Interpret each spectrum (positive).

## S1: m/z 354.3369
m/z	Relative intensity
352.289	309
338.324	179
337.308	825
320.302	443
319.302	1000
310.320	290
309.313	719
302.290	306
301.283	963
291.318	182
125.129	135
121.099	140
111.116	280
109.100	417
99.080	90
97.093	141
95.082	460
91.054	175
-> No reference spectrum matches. No confident formula. Mass differences fit NH3 to 337.308, CH3NO to 309.313. Small ions: 111.116 C8H15+, 91.054 C7H7+. tR 29.0 min.

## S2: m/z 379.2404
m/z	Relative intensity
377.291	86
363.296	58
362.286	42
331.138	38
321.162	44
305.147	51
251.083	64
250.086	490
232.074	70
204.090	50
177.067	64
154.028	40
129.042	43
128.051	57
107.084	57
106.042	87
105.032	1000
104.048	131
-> Ion formula probably C24H31N2O2+. Estimated probability 0.89. tR 29.0 min.
Candidates for C24H27NO2 [M+NH4]+, with the chance of each: Octocrylene, CCCCC(CC)COC(=O)C(C#N)=C(c1ccccc1)c1ccccc1: 30%; none of these: 70%

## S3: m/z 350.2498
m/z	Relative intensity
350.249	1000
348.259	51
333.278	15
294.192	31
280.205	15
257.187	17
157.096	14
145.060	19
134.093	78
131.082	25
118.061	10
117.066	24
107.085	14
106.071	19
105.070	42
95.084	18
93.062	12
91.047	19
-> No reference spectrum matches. No confident formula. Small ions: 105.070 C8H9+. tR 29.3 min.

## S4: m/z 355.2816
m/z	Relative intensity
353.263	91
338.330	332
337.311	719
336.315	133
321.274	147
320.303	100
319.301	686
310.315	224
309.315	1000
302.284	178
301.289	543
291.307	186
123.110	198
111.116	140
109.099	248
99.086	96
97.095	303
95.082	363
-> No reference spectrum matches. No confident formula. Mass differences fit HCl to 319.301. Small ions: 111.116 C8H15+. tR 29.2 min.

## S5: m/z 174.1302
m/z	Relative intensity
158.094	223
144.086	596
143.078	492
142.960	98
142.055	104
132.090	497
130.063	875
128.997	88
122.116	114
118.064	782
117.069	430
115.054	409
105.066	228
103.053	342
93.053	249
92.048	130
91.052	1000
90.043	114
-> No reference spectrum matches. No confident formula. Mass differences fit C3H9N to 115.054. tR 29.8 min.

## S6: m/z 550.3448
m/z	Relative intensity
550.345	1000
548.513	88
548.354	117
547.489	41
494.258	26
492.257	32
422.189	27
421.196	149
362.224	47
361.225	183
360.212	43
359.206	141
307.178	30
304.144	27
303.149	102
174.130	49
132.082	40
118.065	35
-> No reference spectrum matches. No confident formula. Small ions: 118.065 C8H8N+. tR 29.6 min.

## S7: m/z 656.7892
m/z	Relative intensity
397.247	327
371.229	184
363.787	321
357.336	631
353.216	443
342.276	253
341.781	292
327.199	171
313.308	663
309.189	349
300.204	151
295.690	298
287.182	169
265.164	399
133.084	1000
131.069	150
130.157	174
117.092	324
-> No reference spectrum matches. No confident formula. Small ions: 130.157 C8H20N+, 117.092 C6H13O2+. tR 30.4 min.

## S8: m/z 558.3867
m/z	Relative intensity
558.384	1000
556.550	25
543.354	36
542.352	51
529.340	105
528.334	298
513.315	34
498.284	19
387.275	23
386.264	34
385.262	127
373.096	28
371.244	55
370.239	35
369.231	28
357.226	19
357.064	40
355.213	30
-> Peaks explained: 528.334 C37H42N3+, 385.262 C27H33N2+, 371.244 C26H31N2+. Ion formula probably C39H48N3+. Estimated probability 0.65. tR 30.2 min.

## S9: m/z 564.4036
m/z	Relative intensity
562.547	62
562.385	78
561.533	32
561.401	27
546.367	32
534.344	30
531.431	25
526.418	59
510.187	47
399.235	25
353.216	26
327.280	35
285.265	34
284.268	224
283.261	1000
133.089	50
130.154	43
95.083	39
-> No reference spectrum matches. Formula candidates: C29H59NO7P+ (54% of fragment height). tR 30.2 min.

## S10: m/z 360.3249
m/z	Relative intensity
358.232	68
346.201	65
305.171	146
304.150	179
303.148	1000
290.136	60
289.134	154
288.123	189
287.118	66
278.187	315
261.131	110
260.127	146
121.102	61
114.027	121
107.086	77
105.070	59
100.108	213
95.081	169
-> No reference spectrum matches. No confident formula. Small ions: 121.102 C9H13+, 107.086 C8H11+, 105.070 C8H9+. tR 30.5 min.

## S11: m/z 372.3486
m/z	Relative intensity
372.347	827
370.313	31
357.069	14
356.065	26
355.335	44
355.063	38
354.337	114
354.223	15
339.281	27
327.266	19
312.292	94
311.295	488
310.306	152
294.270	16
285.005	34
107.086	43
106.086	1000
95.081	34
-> [M+H]+ of C22H45NO3; probably N,N-bis(2-hydroxyethyl)octadecanamide, CCCCCCCCCCCCCCCCCC(=O)N(CCO)CCO or a near isomer. Class: Fatty Acyls. Estimated probability 0.70. tR 30.2 min.
Candidates for C22H45NO3 [M+H]+, with the chance of each: N,N-bis(2-hydroxyethyl)octadecanamide, CCCCCCCCCCCCCCCCCC(=O)N(CCO)CCO: 70%; none of these: 30%

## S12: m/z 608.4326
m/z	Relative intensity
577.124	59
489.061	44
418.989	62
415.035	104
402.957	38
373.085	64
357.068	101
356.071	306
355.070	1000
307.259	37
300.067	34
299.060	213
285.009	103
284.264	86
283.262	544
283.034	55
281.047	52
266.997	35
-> Likely siloxane background ion. Estimated probability 0.95. tR 30.0 min.

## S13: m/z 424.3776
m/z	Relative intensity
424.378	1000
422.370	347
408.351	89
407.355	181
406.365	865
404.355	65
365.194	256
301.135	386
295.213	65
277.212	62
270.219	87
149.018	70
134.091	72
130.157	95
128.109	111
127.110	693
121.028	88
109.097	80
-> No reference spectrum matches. No confident formula. Mass differences fit H2O to 406.365. Small ions: 130.157 C8H20N+. tR 29.2 min.

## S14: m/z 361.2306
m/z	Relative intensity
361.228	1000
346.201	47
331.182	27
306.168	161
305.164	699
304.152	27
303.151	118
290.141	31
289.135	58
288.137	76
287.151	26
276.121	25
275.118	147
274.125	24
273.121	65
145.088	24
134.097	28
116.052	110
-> Main product ions: 305.164 C20H21N2O+, 288.137 C20H18NO+, 275.118 C18H15N2O+. Likely formula C24H28N2O ([M+H]+, ion C24H29N2O+). Estimated probability 0.79. tR 29.8 min.

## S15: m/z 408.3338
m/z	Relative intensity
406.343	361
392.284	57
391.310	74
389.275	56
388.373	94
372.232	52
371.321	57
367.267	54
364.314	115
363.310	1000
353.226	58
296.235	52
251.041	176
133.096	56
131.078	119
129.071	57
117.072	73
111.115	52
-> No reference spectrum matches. No confident formula. Mass differences fit CH3NO to 363.310. Small ions: 111.115 C8H15+. tR 29.6 min.

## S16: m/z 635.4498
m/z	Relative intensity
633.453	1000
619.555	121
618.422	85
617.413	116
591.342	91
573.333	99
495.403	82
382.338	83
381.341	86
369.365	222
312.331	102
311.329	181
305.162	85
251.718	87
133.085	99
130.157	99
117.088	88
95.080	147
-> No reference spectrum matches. No confident formula. Small ions: 130.157 C8H20N+. tR 30.3 min.

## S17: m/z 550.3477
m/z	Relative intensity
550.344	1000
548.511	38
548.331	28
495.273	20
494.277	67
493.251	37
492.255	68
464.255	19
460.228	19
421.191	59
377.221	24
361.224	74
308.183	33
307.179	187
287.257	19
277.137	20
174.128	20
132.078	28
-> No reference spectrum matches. No confident formula. Mass differences fit C4H8 to 494.277. Small ions: 174.128 C12H16N+. tR 30.5 min.

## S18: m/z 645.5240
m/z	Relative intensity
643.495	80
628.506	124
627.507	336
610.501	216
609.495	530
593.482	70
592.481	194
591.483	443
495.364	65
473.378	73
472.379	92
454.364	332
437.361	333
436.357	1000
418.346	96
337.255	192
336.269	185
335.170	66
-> Ion formula probably C39H69N2O5+. Estimated probability 0.55. tR 29.7 min.

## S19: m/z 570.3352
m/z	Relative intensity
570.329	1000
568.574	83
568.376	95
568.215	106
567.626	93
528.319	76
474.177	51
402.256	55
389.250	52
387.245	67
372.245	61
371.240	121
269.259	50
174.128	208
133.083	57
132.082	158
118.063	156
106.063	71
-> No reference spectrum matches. No confident formula. Mass differences fit C2H2O to 528.319. tR 29.5 min.

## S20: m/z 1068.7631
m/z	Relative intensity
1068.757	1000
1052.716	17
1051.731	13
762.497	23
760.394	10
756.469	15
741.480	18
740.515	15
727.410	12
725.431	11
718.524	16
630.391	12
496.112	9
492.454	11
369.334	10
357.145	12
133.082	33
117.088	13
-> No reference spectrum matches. No confident formula. Mass differences fit NH3 to 1051.731. tR 29.2 min.

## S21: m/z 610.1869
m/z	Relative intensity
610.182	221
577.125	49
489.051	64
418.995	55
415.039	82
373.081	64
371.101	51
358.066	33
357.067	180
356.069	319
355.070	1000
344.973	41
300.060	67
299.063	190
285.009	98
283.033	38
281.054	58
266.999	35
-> Likely siloxane background ion. Estimated probability 0.95. tR 30.4 min.

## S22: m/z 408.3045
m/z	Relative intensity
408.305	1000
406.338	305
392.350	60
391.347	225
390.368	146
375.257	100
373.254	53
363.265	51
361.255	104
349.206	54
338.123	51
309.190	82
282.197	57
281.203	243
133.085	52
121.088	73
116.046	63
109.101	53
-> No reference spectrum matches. No confident formula. Small ions: 109.101 C8H13+. tR 30.5 min.

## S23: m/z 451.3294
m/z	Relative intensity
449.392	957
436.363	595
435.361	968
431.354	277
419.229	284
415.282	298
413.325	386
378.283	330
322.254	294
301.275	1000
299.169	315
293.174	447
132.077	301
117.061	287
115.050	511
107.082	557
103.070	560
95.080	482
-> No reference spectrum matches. No confident formula. tR 30.0 min.

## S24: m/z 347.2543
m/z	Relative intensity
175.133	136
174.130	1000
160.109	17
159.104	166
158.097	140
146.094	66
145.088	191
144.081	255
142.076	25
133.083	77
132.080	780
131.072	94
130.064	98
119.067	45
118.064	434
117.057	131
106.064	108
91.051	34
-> Possibly a dimer of the ion at 174.130. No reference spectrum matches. Formula candidates: C21H35N2S+ (82% of fragment height). Small ions: 144.081 C10H10N+. tR 29.8 min.

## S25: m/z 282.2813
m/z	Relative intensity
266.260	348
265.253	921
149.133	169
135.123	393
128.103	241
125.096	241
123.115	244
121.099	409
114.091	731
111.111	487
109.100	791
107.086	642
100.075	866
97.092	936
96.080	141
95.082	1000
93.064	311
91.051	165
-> Ion formula C18H36NO+; adduct and structure open. May be an in-source fragment. Estimated probability 0.92. tR 29.3 min.

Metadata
Instrument: micrOTOF-Q II
Preparation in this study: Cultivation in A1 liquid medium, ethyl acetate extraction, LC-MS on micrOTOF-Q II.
Run details: material: bacterial culture extract; method: micrOTOF-Q II; extract: ethyl acetate; medium: A1 liquid medium; run type: medium control
Data set: Marine Bacteria from Sao / Brazil
Keywords: Marine, Bacteria
